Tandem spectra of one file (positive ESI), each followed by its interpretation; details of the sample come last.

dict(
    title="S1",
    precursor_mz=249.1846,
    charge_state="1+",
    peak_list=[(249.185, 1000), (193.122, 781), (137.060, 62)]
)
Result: Likely 3',5'-Bis(tert-butyl)-4'-hydroxyacetophenone, CC(=O)c1cc(C(C)(C)C)c(O)c(C(C)(C)C)c1 (C16H24O2, [M+H]+). Estimated probability 0.84. Retention time: 1113 s.
Candidates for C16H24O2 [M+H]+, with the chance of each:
  0.84 3',5'-Bis(tert-butyl)-4'-hydroxyacetophenone, CC(=O)c1cc(C(C)(C)C)c(O)c(C(C)(C)C)c1
  0.04 1-(3,5-dibutyl-4-hydroxyphenyl)ethanone, CCCCc1cc(C(C)=O)cc(CCCC)c1O
  0.12 other
Peaks:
  m/z 249.185 precursor
  m/z 193.122 C12H17O2+ (*c1cc(C(C)=O)cc(C(C)(C)C)c1O)
  m/z 137.060 C8H9O2+

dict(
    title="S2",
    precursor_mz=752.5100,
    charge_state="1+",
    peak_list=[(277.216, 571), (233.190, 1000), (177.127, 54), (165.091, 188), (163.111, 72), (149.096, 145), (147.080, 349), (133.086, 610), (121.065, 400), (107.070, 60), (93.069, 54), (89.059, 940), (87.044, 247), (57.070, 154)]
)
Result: Small ions: 165.091 C10H13O2+, 163.111 C11H15O+, 149.096 C10H13O+, 133.086 C6H13O3+, 121.065 C8H9O+, 107.070 C4H11O3+, 93.069 C7H9+, 89.059 C4H9O2+, 87.044 C4H7O2+, 57.070 C4H9+. Commonly read as 133.086 (polyethylene glycol unit), 89.059 (polyethylene glycol unit), though other structures fit. Retention time: 1121 s.

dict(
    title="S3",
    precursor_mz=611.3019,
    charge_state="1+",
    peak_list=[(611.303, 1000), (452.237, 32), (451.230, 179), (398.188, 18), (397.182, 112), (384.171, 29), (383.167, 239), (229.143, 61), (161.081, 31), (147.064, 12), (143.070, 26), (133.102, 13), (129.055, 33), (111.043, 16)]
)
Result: Likely formula C29H48O12 ([M+Na]+, ion C29H48NaO12+). Estimated probability 0.86. Retention time: 1137 s.
Peaks:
  m/z 611.303 precursor
  m/z 452.237 C22H37NaO8+•
  m/z 451.230 C22H36NaO8+
  m/z 397.182 C18H30NaO8+
  m/z 383.167 C17H28NaO8+
  m/z 229.143 C12H21O4+
  m/z 161.081 C7H13O4+
  m/z 147.064 C6H11O4+
  m/z 143.070 C7H11O3+
  m/z 133.102 C10H13+
  m/z 129.055 C6H9O3+
  m/z 111.043 C6H7O2+

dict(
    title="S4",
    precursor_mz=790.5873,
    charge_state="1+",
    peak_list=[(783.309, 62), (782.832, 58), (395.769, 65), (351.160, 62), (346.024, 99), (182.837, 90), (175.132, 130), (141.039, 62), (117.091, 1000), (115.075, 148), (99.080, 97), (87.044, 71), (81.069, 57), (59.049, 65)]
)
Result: Likely CC(O)COC(C)COC(C)COC(C)COC(C)COC(C)COC(C)COC(C)COC(C)COC(C)COC(C)COC(C)COC(C)CO (C39H80O14, [M+NH4]+). Estimated probability 0.73. Retention time: 1093 s.
Candidates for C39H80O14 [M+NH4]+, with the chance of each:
  0.73 CC(O)COC(C)COC(C)COC(C)COC(C)COC(C)COC(C)COC(C)COC(C)COC(C)COC(C)COC(C)COC(C)CO
  0.27 other
Peaks:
  m/z 175.132 C9H19O3+
  m/z 141.039 C3H9O6+
  m/z 117.091 C6H13O2+
  m/z 115.075 C6H11O2+
  m/z 99.080 C6H11O+
  m/z 87.044 C4H7O2+
  m/z 81.069 C6H9+
  m/z 59.049 C3H7O+

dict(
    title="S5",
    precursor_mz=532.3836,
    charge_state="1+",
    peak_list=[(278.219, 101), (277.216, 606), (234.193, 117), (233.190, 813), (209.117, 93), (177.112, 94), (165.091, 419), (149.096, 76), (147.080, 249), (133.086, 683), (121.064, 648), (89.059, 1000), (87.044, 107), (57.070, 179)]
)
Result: Likely CC(C)(C)CC(C)(C)c1ccc(OCCOCCOCCOCCOCCOCCOCCO)cc1 (C28H50O8, [M+NH4]+). Class: Benzene and substituted derivatives. Estimated probability 0.77. Retention time: 1126 s.
Candidates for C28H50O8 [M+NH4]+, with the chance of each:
  0.77 CC(C)(C)CC(C)(C)c1ccc(OCCOCCOCCOCCOCCOCCOCCO)cc1
  0.23 other
Peaks:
  m/z 277.216 C18H29O2+ (*CCOCCOc1ccc(C(C)(C)CC(C)(C)C)cc1)
  m/z 233.190 C16H25O+ (*CCOc1ccc(C(C)(C)CC(C)(C)C)cc1)
  m/z 209.117 C12H17O3+
  m/z 165.091 C10H13O2+
  m/z 149.096 C10H13O+
  m/z 147.080 C10H11O+
  m/z 121.064 C8H9O+
  m/z 87.044 C4H7O2+
  m/z 57.070 C4H9+ (*C(C)(C)C)

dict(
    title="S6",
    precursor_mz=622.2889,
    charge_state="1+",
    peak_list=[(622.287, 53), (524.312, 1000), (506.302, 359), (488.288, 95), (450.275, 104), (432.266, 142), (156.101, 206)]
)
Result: Losses from the precursor: H3PO4 to 524.312. Small ions: 156.101 C8H14NO2+. Retention time: 1086 s.

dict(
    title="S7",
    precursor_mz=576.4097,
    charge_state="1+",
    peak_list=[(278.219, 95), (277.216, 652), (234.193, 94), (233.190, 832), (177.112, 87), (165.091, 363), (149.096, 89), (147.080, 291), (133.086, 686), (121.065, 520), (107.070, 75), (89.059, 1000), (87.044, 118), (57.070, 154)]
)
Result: Tentatively Anapoe-X-114, CC(C)(C)CC(C)(C)c1ccc(OCCOCCOCCOCCOCCOCCOCCOCCO)cc1 (C30H54O9, [M+NH4]+). Estimated probability 0.51. Retention time: 1126 s.
Candidates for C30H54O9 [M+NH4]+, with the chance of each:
  0.51 Anapoe-X-114, CC(C)(C)CC(C)(C)c1ccc(OCCOCCOCCOCCOCCOCCOCCOCCO)cc1
  0.11 CCCCCCCCc1ccc(OCCOCCOCCOCCOCCOCCOCCOCCO)cc1
  0.38 other
Peaks:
  m/z 277.216 C18H29O2+
  m/z 233.190 C16H25O+
  m/z 177.112 C8H17O4+
  m/z 165.091 C10H13O2+
  m/z 149.096 C10H13O+
  m/z 147.080 C10H11O+
  m/z 133.086 C6H13O3+
  m/z 121.065 C8H9O+
  m/z 107.070 C4H11O3+
  m/z 89.059 C4H9O2+
  m/z 87.044 C4H7O2+
  m/z 57.070 C4H9+

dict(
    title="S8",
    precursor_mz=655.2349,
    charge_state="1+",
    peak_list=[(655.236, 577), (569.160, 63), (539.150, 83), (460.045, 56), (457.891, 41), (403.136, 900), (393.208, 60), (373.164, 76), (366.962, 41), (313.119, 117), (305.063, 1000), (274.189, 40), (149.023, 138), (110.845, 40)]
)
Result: Likely formula C32H40O13 ([M+Na]+, ion C32H40NaO13+). A better scan would help confirm this. Estimated probability 0.75. Retention time: 1098 s.
Peaks:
  m/z 655.236 precursor
  m/z 569.160 C27H30NaO12+ (C5H10O lost)
  m/z 539.150 C26H28NaO11+
  m/z 403.136 C19H24NaO8+
  m/z 373.164 C21H25O6+
  m/z 313.119 C20H18NaO2+
  m/z 305.063 C13H14NaO7+
  m/z 149.023 C8H5O3+

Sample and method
Source given for the study: environmental samples
Mass spectrometer: Q Exactive
Preparation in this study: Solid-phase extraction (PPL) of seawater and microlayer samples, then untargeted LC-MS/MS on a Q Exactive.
Material: dissolved organic matter
Setting: seaspray mesocosm
Extract: solid-phase extraction (PPL)
Study: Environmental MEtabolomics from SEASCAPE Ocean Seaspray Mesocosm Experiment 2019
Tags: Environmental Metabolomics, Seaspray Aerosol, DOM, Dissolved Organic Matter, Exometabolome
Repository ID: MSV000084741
